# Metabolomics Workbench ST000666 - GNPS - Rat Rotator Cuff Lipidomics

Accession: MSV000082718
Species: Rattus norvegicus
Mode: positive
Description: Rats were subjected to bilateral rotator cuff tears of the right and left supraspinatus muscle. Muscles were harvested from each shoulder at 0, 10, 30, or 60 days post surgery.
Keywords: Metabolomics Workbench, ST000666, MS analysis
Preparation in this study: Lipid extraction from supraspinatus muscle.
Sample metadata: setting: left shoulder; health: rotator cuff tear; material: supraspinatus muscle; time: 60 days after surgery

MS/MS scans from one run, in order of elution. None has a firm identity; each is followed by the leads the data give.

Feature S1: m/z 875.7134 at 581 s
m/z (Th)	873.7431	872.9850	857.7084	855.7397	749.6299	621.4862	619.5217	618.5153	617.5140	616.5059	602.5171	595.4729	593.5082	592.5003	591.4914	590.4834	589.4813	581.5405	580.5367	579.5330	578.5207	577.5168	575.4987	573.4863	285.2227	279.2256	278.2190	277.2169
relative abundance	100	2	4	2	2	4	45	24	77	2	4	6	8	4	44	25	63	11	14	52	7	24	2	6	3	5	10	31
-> Tentative composition C57H95O6+. This ion alone may not settle the call.

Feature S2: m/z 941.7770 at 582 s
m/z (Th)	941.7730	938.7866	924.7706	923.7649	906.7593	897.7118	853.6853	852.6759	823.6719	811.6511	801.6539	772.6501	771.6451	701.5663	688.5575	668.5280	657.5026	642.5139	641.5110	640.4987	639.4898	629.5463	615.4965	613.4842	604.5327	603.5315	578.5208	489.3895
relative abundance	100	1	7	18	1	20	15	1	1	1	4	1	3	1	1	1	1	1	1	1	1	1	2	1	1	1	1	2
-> Tentative composition C57H106NaO8+.
Peak assignments: 489.3895 C29H54NaO4+; 657.5026 C39H70NaO6+; 801.6539 C48H90NaO7+; 853.6853 C52H94NaO7+ (C5H12O lost); 897.7118 C54H98NaO8+ (C3H8 lost); 923.7649 C57H104NaO7+ (H2O lost); 941.7730 C57H106NaO8+ precursor

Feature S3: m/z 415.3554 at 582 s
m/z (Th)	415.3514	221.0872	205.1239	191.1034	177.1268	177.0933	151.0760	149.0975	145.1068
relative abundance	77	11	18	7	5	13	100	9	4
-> Candidate ion formulas, none certain: C28H47O2+, score 0.80. Assuming C28H47O2+: main product ions: 205.1239 C13H17O2+, 177.1268 C12H17O+, 151.0760 C9H11O2+, 149.0975 C10H13O+.

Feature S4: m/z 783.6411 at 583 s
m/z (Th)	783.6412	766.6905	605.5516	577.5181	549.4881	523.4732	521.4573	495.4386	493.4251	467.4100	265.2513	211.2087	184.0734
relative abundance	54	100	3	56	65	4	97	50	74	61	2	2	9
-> Tentative composition C48H88NaO6+.

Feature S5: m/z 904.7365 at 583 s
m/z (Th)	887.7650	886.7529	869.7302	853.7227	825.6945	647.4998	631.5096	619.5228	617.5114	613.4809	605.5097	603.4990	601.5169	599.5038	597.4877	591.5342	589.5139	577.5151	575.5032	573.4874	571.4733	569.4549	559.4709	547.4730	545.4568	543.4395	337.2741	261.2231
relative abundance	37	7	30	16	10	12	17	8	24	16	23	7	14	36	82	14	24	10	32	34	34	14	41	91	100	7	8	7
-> Tentative composition C58H98NO6+. Class: Glycerolipids.
Peak assignments: 261.2231 C18H29O+; 337.2741 C21H37O3+; 543.4395 C35H59O4+; 545.4568 C35H61O4+; 547.4730 C35H63O4+; 559.4709 C36H63O4+; 569.4549 C37H61O4+; 571.4733 C37H63O4+; 573.4874 C37H65O4+; 575.5032 C37H67O4+; 577.5151 C37H69O4+; 591.5342 C38H71O4+; 597.4877 C39H65O4+; 599.5038 C39H67O4+; 601.5169 C39H69O4+; 603.4990 C38H67O5+; 605.5097 C38H69O5+; 613.4809 C39H65O5+; 617.5114 C39H69O5+; 631.5096 C43H67O3+; 647.4998 C43H67O4+; 825.6945 C53H93O6+ (C5H5N lost)

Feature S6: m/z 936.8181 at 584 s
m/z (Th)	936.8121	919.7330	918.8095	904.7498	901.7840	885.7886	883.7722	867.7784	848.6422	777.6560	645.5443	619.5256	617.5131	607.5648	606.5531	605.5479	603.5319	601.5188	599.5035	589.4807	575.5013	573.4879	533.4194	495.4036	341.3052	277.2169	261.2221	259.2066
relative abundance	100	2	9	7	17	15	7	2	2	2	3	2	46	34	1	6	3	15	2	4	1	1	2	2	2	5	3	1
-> Neutral losses: H2O to 918.8095, H2O + NH3 to 901.7840.

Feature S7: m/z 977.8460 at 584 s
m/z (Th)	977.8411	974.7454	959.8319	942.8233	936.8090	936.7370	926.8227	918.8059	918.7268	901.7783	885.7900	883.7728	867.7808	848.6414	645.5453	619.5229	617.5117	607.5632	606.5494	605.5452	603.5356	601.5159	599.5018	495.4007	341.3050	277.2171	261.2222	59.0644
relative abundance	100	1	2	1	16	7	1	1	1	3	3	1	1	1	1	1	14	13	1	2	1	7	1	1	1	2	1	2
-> Tentative composition C59H113N2O8+. This ion alone may not settle the call.
Peak assignments: 261.2222 C18H29O+; 277.2171 C18H29O2+; 341.3050 C21H41O3+; 599.5018 C34H67N2O6+; 605.5452 C34H73N2O6+; 607.5632 C39H75O4+; 619.5229 C34H71N2O7+; 918.8059 C57H108NO7+ (C2H5NO lost); 959.8319 C59H111N2O7+ (H2O lost); 977.8411 C59H113N2O8+ precursor

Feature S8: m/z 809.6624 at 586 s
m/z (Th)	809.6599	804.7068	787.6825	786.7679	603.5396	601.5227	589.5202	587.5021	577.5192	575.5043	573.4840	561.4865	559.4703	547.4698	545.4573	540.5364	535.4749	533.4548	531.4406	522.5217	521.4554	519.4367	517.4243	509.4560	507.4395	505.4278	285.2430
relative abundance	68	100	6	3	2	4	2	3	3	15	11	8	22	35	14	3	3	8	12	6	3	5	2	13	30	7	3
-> Ion formula C50H90NaO6+; adduct and structure open. Class: Glycerolipids. This ion alone may not settle the call.
Peak assignments: 505.4278 C32H57O4+; 519.4367 C31H60NaO4+; 809.6599 C50H90NaO6+ precursor

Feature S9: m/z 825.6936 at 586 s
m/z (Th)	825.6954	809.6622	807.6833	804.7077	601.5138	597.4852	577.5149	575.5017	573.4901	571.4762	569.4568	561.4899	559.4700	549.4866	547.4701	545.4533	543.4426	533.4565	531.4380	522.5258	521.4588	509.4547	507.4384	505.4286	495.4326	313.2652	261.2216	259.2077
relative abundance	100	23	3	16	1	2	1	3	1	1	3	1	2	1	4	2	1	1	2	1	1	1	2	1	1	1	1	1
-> Tentative composition C53H93O6+. Class: Glycerolipids.
Peak assignments: 507.4384 C32H59O4+; 521.4588 C33H61O4+; 531.4380 C34H59O4+; 533.4565 C34H61O4+; 545.4533 C35H61O4+; 547.4701 C35H63O4+; 549.4866 C35H65O4+; 559.4700 C36H63O4+; 569.4568 C37H61O4+; 573.4901 C37H65O4+; 575.5017 C37H67O4+; 577.5149 C37H69O4+; 597.4852 C39H65O4+; 807.6833 C53H91O5+ (H2O lost); 809.6622 C52H89O6+ (CH4 lost); 825.6954 C53H93O6+ precursor

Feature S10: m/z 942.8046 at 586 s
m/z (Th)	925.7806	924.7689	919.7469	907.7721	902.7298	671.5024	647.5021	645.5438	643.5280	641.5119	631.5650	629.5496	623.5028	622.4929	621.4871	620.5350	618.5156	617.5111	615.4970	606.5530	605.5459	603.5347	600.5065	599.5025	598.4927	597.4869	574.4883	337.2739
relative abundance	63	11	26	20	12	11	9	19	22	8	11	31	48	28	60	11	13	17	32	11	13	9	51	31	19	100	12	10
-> Neutral losses: NH3 to 925.7806, H2O + NH3 to 907.7721.

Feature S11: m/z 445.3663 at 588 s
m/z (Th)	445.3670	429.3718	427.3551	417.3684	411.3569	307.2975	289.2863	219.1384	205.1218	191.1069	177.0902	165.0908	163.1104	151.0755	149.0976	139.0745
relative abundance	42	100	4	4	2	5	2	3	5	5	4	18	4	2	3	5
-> Ion formula C29H49O3+; adduct and structure open. This scan alone may not settle the call.

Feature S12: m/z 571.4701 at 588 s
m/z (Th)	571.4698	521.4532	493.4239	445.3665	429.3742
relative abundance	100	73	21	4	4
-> Neutral losses: C6H6 to 493.4239. Candidate ion formulas, none certain: C37H63O4+, score 0.78; C32H63N2O6+, score 0.11. If right, neutral C37H62O4, [M+H]+. Assuming C37H63O4+: fragment formulas: 521.4532 C33H61O4+, 493.4239 C31H57O4+, 445.3665 C29H49O3+, 429.3742 C29H49O2+.

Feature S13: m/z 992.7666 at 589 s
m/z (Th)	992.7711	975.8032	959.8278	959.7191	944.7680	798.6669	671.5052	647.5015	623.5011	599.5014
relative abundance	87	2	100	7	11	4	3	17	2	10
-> Ion formula C63H103NNaO6+; adduct and structure open. This ion alone may not settle the call.

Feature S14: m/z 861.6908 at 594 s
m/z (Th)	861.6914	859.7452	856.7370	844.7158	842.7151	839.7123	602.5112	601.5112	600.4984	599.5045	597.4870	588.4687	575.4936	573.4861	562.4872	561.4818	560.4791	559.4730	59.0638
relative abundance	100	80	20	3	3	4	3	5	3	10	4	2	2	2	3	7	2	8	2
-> Ion formula C54H94NaO6+; adduct and structure open. This ion alone may not settle the call.

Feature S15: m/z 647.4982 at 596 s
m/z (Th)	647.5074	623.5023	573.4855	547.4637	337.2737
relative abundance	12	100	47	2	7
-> Candidate ion formulas, none certain: C38H67N2O6+, score 0.21.

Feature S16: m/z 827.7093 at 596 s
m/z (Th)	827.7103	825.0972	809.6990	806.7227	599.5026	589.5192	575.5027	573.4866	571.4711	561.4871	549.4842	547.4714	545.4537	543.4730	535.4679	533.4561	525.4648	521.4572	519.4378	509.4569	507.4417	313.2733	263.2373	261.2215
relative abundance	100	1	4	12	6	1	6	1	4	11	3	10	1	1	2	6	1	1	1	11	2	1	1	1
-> Tentative composition C53H95O6+.
Peak assignments: 261.2215 C18H29O+; 263.2373 C18H31O+; 313.2733 C19H37O3+; 507.4417 C32H59O4+; 509.4569 C32H61O4+; 519.4378 C33H59O4+; 521.4572 C33H61O4+; 525.4648 C36H61O2+; 533.4561 C34H61O4+; 545.4537 C35H61O4+; 547.4714 C35H63O4+; 549.4842 C35H65O4+; 561.4871 C36H65O4+; 571.4711 C37H63O4+; 573.4866 C37H65O4+; 575.5027 C37H67O4+; 589.5192 C38H69O4+; 599.5026 C39H67O4+; 809.6990 C53H93O5+ (H2O lost); 827.7103 C53H95O6+ precursor

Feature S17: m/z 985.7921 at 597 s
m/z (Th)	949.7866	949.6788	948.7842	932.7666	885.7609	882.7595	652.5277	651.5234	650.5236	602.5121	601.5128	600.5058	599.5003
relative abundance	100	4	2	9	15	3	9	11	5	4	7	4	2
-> Tentative composition C63H105N2O6+. This ion alone may not settle the call. Some main peaks are unassigned, so the spectrum may be mixed.

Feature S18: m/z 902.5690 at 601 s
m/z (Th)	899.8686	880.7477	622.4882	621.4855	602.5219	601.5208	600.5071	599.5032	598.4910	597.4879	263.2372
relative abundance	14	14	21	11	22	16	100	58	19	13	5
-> Tentative composition C47H85NO13P+.
Peak assignments: 263.2372 C18H31O+; 599.5032 C39H67O4+; 600.5071 C35H71NO4P+; 601.5208 C39H69O4+; 621.4855 C34H70O7P+; 622.4882 C33H68NO9+

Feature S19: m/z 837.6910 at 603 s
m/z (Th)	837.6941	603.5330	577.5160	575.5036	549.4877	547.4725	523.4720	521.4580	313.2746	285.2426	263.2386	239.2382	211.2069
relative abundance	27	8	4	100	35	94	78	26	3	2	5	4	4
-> Tentative composition C52H94NaO6+.
Peak assignments: 211.2069 C14H27O+; 239.2382 C16H31O+; 263.2386 C18H31O+; 837.6941 C52H94NaO6+ precursor
